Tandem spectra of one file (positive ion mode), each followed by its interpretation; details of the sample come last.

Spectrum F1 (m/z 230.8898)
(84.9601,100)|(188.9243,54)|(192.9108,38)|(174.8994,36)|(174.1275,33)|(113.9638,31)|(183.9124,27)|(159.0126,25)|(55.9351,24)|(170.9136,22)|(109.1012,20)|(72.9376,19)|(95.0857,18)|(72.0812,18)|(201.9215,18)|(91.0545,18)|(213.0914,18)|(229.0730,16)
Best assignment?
Reads as inorganic or metal-containing ion. This scan alone may not settle the call. (p = 0.78). Eluted at 7.7 min.

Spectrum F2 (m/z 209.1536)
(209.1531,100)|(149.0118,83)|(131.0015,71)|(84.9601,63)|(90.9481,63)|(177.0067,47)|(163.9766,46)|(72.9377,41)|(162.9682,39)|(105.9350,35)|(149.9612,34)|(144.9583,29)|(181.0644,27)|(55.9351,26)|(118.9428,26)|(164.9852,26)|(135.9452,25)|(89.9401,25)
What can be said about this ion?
Best ion formula, uncertain: C13H21O2+. Much of the strong signal is not assigned to this ion. Eluted at 7.7 min.

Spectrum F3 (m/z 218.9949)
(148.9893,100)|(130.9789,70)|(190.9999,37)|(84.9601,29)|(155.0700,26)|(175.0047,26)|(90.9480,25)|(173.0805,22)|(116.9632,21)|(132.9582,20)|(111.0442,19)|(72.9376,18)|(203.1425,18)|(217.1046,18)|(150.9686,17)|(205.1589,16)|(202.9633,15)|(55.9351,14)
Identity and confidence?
Likely iron adduct ion: FeC6H11O5+. (p = 0.93). Eluted at 7.7 min.

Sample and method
Source: Nelumbo nucifera
Mass spectrometer: Q Exactive
Study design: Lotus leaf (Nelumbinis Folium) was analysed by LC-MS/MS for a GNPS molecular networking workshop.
Method: Q Exactive
Material: leaf
Project: Workshop molecular network
